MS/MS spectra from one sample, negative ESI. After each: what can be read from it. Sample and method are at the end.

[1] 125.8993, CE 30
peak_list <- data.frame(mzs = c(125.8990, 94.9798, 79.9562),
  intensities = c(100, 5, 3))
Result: Reads as inorganic or metal-containing ion. This scan alone may not settle the call. The spectrum may be mixed. RT = 900 s

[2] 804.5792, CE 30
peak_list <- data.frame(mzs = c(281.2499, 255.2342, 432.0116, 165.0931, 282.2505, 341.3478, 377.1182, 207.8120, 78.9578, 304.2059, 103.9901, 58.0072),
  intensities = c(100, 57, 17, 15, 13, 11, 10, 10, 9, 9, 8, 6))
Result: Likely the lipid PC 34:1 (C42H82NO8P, [M+HCOO]-). RT = 900 s.
Annotated peaks: 304.2059 = C15H31NO3P- | 281.2499 = C18H33O2- | 255.2342 = C16H31O2- | 165.0931 = C10H13O2-

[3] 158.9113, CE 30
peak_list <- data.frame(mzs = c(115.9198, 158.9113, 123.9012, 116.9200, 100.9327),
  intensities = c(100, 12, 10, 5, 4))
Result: Reads as inorganic or metal-containing ion. The spectrum may be mixed. RT = 900 s

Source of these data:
Organism or sample type: Homo sapiens
Mass spectrometer: Thermo Q Exactive Orbitrap
Sample: time: 24 h; strain: T24 bladder cancer cell line; method: negative mode, reversed phase; material: cultured cells; treatment: Hypoxia plus glucose restriction; sample source: T24 cells
Title: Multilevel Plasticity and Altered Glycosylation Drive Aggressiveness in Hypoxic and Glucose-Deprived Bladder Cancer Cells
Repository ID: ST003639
